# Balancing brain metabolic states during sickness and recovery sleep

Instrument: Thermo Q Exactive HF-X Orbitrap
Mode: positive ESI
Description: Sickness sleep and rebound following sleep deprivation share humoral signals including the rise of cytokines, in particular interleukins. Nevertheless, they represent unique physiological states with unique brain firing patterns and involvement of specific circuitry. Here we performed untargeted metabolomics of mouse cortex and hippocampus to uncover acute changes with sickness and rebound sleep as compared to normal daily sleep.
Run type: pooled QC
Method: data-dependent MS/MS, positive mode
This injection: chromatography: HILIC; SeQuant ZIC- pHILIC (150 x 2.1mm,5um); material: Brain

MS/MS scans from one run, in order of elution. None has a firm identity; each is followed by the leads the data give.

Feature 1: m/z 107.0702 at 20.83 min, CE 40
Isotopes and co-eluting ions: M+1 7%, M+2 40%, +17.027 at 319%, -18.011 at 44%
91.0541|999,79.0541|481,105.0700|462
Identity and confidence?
Ion C4H11O3+, likely [M+H]+ of C4H10O3; structure open. Some main peaks are unassigned, so the spectrum may be mixed.

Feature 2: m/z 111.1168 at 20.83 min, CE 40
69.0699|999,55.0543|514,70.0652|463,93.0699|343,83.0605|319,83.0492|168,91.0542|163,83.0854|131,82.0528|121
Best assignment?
Mass differences fit C3H6 to 69.0699, C4H8 to 55.0543. Low-mass fragments fit 83.0854 C6H11+, 69.0699 C5H9+, 55.0543 C4H7+. The spectrum may be mixed.

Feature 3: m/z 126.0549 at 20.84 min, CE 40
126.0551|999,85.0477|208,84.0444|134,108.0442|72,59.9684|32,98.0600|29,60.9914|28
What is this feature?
Ion C6H8NO2+, likely [M+H]+ of C6H7NO2; structure open. The spectrum may be mixed.

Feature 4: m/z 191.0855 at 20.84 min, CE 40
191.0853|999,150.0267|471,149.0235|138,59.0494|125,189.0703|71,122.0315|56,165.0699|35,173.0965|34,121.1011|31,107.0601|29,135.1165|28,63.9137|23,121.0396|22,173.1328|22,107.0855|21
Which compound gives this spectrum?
Low-mass fragments fit 59.0494 C3H7O+. The spectrum may be mixed.

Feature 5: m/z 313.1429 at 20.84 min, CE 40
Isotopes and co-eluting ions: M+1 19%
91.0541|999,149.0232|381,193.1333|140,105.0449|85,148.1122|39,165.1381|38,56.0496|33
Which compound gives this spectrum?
Low-mass fragments fit 105.0449 C6H5N2+, 91.0541 C7H7+. Commonly read as 91.0541 (benzyl or tropylium), though other structures fit.

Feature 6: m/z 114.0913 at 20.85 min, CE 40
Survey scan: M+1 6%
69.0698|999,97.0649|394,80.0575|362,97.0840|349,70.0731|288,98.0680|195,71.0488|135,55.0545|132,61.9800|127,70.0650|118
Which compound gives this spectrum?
Ion C6H12NO+, likely [M+H]+ of C6H11NO; structure open.
Assigned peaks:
  m/z 97.0649 C6H9O+ (NH3 lost)
  m/z 71.0488 C4H7O+ (C2H5N lost)
  m/z 70.0650 C4H8N+ (C2H4O lost)
  m/z 69.0698 C5H9+ (CH3NO lost)
  m/z 55.0545 C4H7+ (C2H5NO lost)

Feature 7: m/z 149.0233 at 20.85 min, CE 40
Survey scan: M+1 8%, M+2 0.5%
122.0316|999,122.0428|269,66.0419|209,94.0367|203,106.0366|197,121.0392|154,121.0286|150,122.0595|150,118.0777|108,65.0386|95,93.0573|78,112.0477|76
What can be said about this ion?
Tentative composition C8H5O3+. Some main peaks are unassigned, so the spectrum may be mixed.

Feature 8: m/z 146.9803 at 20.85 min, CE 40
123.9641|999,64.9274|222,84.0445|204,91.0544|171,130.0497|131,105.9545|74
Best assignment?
Reads as inorganic or metal-containing ion. This scan alone may not settle the call. The spectrum may be mixed.

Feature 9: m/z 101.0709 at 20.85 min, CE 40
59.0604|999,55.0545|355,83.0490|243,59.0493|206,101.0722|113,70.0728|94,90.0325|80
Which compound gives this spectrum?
Mass differences fit C2H2O to 59.0604. Low-mass fragments fit 59.0604 C2H7N2+, 59.0493 C3H7O+, 55.0545 C4H7+. Formula candidates: C4H9N2O+ (65% of fragment height). The spectrum may be mixed.

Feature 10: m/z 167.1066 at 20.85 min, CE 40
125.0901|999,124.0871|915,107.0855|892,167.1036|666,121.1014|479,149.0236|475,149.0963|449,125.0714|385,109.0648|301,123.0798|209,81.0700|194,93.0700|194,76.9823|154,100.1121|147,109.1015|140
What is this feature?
Mass differences fit H2O to 149.0963, CH2O2 to 121.1014, C2H4O2 to 107.0855. Low-mass fragments fit 149.0963 C10H13O+, 125.0714 C6H9N2O+, 124.0871 C6H10N3+, 121.1014 C9H13+, 109.1015 C8H13+, 109.0648 C7H9O+, 107.0855 C8H11+, 93.0700 C7H9+, 81.0700 C6H9+. The spectrum may be mixed.

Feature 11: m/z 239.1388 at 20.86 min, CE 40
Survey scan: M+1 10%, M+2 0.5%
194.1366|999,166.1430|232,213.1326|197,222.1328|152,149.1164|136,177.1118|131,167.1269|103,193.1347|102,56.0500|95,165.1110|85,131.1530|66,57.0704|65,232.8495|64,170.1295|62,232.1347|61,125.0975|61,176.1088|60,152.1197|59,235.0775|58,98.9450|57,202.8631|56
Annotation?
Low-mass fragments fit 57.0704 C4H9+, 56.0500 C3H6N+.

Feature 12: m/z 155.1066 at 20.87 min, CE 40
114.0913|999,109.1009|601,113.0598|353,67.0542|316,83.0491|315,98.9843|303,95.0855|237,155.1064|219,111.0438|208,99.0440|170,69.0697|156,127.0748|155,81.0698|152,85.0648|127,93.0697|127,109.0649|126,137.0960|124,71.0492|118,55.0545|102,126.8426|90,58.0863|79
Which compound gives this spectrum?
Ion C9H15O2+, likely [M+H]+ of C9H14O2; structure open. The spectrum may be mixed.
Assigned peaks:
  m/z 155.1064 precursor
  m/z 137.0960 C9H13O+ (H2O lost)
  m/z 127.0748 C7H11O2+ (C2H4 lost)
  m/z 113.0598 C6H9O2+ (C3H6 lost)
  m/z 111.0438 C6H7O2+ (C3H8 lost)
  m/z 109.1009 C8H13+ (CH2O2 lost)
  m/z 109.0649 C7H9O+ (C2H6O lost)
  m/z 99.0440 C5H7O2+ (C4H8 lost)
  m/z 95.0855 C7H11+ (C2H4O2 lost)
  m/z 93.0697 C7H9+ (C2H6O2 lost)
  m/z 85.0648 C5H9O+ (C4H6O lost)
  m/z 83.0491 C5H7O+ (C4H8O lost)
  m/z 81.0698 C6H9+ (C3H6O2 lost)
  m/z 71.0492 C4H7O+ (C5H8O lost)
  m/z 69.0697 C5H9+ (C4H6O2 lost)
  m/z 67.0542 C5H7+ (C4H8O2 lost)
  m/z 55.0545 C4H7+

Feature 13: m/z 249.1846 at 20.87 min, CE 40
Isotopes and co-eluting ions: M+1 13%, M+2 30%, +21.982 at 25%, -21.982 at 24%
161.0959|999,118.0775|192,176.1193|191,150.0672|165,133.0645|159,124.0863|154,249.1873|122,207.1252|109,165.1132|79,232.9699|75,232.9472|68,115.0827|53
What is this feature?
Ion C16H25O2+, likely [M+H]+ of C16H24O2; structure open.
Assigned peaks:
  m/z 249.1873 precursor
  m/z 176.1193 C12H16O+•
  m/z 161.0959 C11H13O+ (C5H12O lost)
  m/z 150.0672 C9H10O2+•
  m/z 133.0645 C9H9O+
  m/z 118.0775 C9H10+•

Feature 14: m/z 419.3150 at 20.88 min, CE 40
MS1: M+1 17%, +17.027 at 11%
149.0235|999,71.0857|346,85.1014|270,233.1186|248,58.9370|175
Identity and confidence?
Ion C26H43O4+, likely [M+H]+ of C26H42O4; structure open.
Possible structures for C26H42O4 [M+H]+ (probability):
  Diisononyl phthalate, CC(C)CCCCCCOC(=O)c1ccccc1C(=O)OCCCCCCC(C)C, p=30%
  Maxacalcitol, C=C1C(=CC=C2CCCC3(C)C2CCC3C(C)OCCC(C)(C)O)CC(O)CC1O, p=7%
  Octyl decyl phthalate, CCCCCCCCCCOC(=O)c1ccccc1C(=O)OCCCCCCCC, p=5%
  Dinonyl phthalate, CCCCCCCCCOC(=O)c1ccccc1C(=O)OCCCCCCCCC, p=3%
  other, p=55%
Assigned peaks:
  m/z 149.0235 C8H5O3+
  m/z 85.1014 C6H13+
  m/z 71.0857 C5H11+

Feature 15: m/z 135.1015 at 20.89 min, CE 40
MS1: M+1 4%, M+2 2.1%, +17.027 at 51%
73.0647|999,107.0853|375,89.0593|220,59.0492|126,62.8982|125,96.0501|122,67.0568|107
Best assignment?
Tentatively 2-(2-Ethoxyethoxy)ethanol, CCOCCOCCO or a related isomer (C6H14O3, [M+H]+).
Possible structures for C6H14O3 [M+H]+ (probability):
  2-(2-Ethoxyethoxy)ethanol, CCOCCOCCO, p=45%
  other, p=55%
Assigned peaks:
  m/z 89.0593 C4H9O2+ (C2H6O lost)
  m/z 73.0647 C4H9O+ (C2H6O2 lost)
  m/z 59.0492 C3H7O+ (C3H8O2 lost)

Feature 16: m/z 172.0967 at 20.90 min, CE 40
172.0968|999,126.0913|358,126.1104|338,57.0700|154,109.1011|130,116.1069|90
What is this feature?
Ion C8H14NO3+, likely [M+H]+ of C8H13NO3; structure open. The spectrum may be mixed.
Possible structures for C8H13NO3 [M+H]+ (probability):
  Levetiracetam acid, CCC(C(=O)O)N1CCCC1=O, p=30%
  other, p=70%
Assigned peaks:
  m/z 172.0968 precursor
  m/z 126.0913 C7H12NO+ (CH2O2 lost)
  m/z 116.1069 C6H14NO+ (C2O2 lost)
  m/z 57.0700 C4H9+

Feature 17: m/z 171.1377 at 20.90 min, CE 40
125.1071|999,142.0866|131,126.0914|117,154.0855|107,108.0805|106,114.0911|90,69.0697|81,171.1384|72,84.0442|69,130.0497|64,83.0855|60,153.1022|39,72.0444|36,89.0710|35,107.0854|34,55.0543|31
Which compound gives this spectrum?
Tentative composition C10H19O2+. The spectrum may be mixed.

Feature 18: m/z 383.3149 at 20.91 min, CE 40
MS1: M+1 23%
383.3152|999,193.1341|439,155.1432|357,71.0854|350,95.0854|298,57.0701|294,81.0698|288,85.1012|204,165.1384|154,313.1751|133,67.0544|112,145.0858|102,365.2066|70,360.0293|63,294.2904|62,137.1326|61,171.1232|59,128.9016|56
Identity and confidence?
Tentative composition C23H43O4+. May be an in-source fragment.
Assigned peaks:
  m/z 383.3152 precursor
  m/z 155.1432 C10H19O+
  m/z 145.0858 C7H13O3+
  m/z 137.1326 C10H17+
  m/z 95.0854 C7H11+
  m/z 85.1012 C6H13+
  m/z 81.0698 C6H9+
  m/z 71.0854 C5H11+
  m/z 67.0544 C5H7+
  m/z 57.0701 C4H9+

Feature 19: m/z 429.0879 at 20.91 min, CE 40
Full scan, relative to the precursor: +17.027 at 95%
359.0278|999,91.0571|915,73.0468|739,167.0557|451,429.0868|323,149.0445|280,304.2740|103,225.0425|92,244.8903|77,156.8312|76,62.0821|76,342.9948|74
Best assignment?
Reads as siloxane background ion.
